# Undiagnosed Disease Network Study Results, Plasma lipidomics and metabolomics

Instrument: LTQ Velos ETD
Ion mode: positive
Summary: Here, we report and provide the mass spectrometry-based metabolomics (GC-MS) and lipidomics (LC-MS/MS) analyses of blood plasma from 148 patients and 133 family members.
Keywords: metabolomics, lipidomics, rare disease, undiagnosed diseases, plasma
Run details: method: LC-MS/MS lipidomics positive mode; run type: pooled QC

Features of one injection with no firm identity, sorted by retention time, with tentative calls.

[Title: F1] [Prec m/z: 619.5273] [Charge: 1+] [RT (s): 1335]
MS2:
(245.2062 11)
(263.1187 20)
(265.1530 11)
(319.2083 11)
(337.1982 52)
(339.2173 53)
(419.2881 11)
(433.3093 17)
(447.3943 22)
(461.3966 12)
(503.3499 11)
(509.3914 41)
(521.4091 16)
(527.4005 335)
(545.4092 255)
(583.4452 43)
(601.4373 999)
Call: Ion formula C39H71O5+; adduct and structure open. A better scan would help confirm this. Some main peaks are unassigned, so the spectrum may be mixed.

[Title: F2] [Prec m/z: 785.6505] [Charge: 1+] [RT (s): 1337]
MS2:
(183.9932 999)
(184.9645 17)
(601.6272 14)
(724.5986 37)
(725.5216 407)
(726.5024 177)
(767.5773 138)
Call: Ion formula probably C45H90N2O6P+. A better scan would help confirm this.

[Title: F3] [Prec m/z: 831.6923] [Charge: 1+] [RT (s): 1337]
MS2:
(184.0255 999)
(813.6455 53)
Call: Ion formula probably C47H96N2O7P+. A better scan would help confirm this.

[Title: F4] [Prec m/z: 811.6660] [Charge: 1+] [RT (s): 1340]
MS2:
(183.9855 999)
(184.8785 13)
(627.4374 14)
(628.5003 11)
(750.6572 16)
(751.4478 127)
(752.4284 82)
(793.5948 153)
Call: Ion formula C47H92N2O6P+; adduct and structure open. A better scan would help confirm this. Some main peaks are unassigned, so the spectrum may be mixed.

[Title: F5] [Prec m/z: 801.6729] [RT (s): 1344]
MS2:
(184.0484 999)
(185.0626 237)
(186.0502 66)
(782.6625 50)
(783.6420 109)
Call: A weak lead: SM 41:2;O2, C46H91N2O6P, [M+H]+. The selected precursor is its M+2 isotope peak.

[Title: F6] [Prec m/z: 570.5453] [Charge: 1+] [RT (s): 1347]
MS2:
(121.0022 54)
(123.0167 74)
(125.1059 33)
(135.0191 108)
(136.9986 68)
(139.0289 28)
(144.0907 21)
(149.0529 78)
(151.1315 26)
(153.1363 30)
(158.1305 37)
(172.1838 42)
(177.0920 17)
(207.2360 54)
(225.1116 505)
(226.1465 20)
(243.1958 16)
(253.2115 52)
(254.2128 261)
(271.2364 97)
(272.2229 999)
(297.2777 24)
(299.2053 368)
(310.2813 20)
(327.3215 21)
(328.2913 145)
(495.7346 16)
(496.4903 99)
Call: Ion formula probably C35H72NO4+. A better scan would help confirm this.

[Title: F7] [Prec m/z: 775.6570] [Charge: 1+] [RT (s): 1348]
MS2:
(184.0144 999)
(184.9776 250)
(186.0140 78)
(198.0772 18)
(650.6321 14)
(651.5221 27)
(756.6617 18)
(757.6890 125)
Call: Ion formula probably C44H90N2O6P+. The selected precursor is its M+2 isotope peak.

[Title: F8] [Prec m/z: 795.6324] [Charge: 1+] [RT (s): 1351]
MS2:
(146.9817 128) = C2H5NaO4P+
(572.5767 24)
(590.5883 24)
(612.5681 999)
(736.5613 474) = C41H80NNaO6P+ loss of C3H9N
(795.6356 43) = precursor
Call: Ion C44H89N2NaO6P+, likely [M+Na]+ of C44H89N2O6P; structure open.

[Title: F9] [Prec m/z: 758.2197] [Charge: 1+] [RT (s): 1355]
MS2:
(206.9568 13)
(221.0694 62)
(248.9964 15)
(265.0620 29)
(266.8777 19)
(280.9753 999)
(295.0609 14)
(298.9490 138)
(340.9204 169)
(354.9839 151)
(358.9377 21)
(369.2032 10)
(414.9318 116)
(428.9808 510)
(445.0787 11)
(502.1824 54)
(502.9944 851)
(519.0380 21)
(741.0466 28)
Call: Likely siloxane background ion. A better scan would help confirm this.

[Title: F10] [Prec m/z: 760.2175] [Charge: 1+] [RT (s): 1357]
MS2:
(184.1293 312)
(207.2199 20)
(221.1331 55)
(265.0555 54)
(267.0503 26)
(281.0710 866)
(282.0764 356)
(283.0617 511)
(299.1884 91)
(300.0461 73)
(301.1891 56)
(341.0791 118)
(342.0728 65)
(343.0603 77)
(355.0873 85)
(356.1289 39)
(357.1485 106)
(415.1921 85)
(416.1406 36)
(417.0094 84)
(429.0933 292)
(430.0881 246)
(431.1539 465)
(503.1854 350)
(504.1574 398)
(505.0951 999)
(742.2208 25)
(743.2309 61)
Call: Likely siloxane background ion. A better scan would help confirm this.

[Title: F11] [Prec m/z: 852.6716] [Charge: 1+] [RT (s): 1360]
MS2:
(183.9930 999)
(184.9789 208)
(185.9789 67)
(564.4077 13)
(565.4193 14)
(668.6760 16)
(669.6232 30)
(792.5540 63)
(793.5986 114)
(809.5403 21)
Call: Ion formula probably C50H93NO7P+. The selected precursor is its M+2 isotope peak.

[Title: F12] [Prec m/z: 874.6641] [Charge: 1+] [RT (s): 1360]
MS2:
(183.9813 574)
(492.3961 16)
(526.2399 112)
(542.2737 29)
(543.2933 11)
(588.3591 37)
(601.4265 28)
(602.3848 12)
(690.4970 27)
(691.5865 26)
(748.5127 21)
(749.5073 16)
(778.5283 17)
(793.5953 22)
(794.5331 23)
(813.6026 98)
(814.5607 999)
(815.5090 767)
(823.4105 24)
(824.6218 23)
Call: Ion formula probably C52H93NO7P+. A better scan would help confirm this. Some main peaks are unassigned, so the spectrum may be mixed.

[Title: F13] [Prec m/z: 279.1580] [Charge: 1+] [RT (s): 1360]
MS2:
(149.0232 999) = C8H5O3+ loss of C8H18O
(180.1751 11)
(227.1786 13)
(232.0782 12)
(260.9958 11)
Call: Ion C16H23O4+, likely [M+H]+ of C16H22O4; structure open. Likely class: Benzene and substituted derivatives.
Possible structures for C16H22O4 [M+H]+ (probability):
Dibutyl phthalate, CCCCOC(=O)c1ccccc1C(=O)OCCCC, p=0.27
Diisobutyl phthalate, CC(C)COC(=O)c1ccccc1C(=O)OCC(C)C, p=0.08
Octyl hydrogen phthalate, CCCCCCCCOC(=O)c1ccccc1C(=O)O, p=0.08
other, p=0.57

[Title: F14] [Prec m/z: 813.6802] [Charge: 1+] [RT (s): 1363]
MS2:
(184.0005 999) = C3H7NO6P+
(184.9797 17)
(667.5784 18)
(689.5413 101)
(690.5711 27)
(753.5302 10)
(795.6166 160)
(796.6786 19)
Call: Ion formula probably C47H94N2O6P+. A better scan would help confirm this.

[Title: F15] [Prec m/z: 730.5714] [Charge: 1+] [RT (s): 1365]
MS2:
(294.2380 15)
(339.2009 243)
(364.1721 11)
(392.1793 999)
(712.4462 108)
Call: Ion formula probably C41H81NO7P+. A better scan would help confirm this.

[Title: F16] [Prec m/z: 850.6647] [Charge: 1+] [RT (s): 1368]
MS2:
(183.9994 999) = C3H7NO6P+
(564.4497 18)
(667.5413 21)
(790.4807 69)
(791.4971 78)
Call: A weak lead: PC 42:3, C50H94NO8P, [M+H-H2O]+.

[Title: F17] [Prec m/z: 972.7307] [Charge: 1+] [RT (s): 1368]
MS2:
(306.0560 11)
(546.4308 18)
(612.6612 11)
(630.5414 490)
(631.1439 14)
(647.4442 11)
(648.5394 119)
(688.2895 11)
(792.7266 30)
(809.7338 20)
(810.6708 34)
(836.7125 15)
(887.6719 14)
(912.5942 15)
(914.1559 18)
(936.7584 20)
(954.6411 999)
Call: Ion formula C54H102NO13+; adduct and structure open. A better scan would help confirm this. Some main peaks are unassigned, so the spectrum may be mixed.

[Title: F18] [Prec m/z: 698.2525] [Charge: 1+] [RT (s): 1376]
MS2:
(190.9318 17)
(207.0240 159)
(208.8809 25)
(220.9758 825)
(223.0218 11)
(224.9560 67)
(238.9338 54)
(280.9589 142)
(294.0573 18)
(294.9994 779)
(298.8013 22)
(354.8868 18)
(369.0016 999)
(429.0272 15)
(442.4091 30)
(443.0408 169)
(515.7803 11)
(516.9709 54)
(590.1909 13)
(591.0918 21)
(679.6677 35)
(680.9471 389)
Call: Likely siloxane background ion. A better scan would help confirm this.

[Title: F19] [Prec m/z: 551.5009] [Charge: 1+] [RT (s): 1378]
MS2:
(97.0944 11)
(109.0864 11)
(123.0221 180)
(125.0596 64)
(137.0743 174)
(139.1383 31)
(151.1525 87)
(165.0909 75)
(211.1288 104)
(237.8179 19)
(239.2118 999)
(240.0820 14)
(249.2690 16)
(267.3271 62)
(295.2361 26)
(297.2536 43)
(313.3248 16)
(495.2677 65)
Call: Ion formula C35H67O4+; adduct and structure open. A better scan would help confirm this.
